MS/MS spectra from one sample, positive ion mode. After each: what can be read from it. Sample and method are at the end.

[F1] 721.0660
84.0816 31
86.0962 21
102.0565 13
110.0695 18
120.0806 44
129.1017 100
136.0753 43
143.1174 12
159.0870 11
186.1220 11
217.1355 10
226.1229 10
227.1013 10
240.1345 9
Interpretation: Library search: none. No confident formula. By mass alone: 143.1174 C7H15N2O+, 136.0753 C8H10NO+, 86.0962 C5H12N+. Possible markers: 136.0753 (tyrosine immonium), 86.0962 (leucine or isoleucine immonium). Elutes at 246 s.

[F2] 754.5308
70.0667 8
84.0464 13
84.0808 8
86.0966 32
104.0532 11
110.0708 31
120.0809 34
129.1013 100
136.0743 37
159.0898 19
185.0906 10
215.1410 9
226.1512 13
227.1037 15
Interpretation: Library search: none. No confident formula. By mass alone: 110.0708 C5H8N3+, 86.0966 C5H12N+, 84.0808 C5H10N+. Possible markers: 110.0708 (histidine immonium), 86.0966 (leucine or isoleucine immonium). Elutes at 248 s.

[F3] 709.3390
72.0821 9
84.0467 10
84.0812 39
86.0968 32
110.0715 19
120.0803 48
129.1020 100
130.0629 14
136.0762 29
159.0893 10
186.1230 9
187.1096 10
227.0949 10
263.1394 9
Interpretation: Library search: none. No confident formula. By mass alone: 110.0715 C5H8N3+, 86.0968 C5H12N+, 84.0812 C5H10N+. Possible markers: 110.0715 (histidine immonium), 86.0968 (leucine or isoleucine immonium), 84.0812 (lysine or pipecolate immonium). Elutes at 249 s.

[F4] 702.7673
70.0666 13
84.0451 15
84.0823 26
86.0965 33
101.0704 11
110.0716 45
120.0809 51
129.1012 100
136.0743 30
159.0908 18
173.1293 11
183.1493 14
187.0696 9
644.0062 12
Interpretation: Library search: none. No confident formula. By mass alone: 110.0716 C5H8N3+, 101.0704 C4H9N2O+, 86.0965 C5H12N+. Possible markers: 110.0716 (histidine immonium), 86.0965 (leucine or isoleucine immonium). Elutes at 250 s.

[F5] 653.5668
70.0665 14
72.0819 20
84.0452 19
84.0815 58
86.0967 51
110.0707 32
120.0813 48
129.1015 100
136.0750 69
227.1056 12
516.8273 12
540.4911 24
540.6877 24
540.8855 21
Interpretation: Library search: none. No confident formula. By mass alone: 136.0750 C8H10NO+, 110.0707 C5H8N3+, 86.0967 C5H12N+. Possible markers: 136.0750 (tyrosine immonium), 110.0707 (histidine immonium), 86.0967 (leucine or isoleucine immonium). Elutes at 251 s.

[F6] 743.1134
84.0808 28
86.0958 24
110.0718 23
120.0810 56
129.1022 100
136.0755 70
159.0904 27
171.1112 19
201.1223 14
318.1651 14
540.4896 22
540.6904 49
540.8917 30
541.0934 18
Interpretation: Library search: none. No confident formula. By mass alone: 136.0755 C8H10NO+, 86.0958 C5H12N+, 84.0808 C5H10N+. Possible markers: 136.0755 (tyrosine immonium), 86.0958 (leucine or isoleucine immonium), 84.0808 (lysine or pipecolate immonium). Elutes at 251 s.

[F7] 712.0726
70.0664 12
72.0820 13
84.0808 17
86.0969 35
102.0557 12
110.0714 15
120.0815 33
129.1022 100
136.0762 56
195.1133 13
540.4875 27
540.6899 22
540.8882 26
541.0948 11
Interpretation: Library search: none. No confident formula. By mass alone: 110.0714 C5H8N3+, 84.0808 C5H10N+. Possible markers: 84.0808 (lysine or pipecolate immonium). Elutes at 252 s.

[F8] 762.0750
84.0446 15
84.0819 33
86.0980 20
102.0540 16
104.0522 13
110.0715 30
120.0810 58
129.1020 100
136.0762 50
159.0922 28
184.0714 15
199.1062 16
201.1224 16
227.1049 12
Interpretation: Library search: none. No confident formula. By mass alone: 110.0715 C5H8N3+, 84.0446 C4H6NO+. Possible markers: 110.0715 (histidine immonium). Elutes at 263 s.

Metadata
Organism or sample type: Homo sapiens
MS platform: impact
Study design: Metabolomics of intestinal biopsies from people with inflammatory bowel disease (IBD), sampled at several time points. Runs include blanks, solvent tests, standard mixes and a pooled QC alongside the biopsy samples.
Clinical group: inflammatory bowel disease
Material: intestinal biopsy
Tags: IBD, Biopsy, GNPS, metabolomics
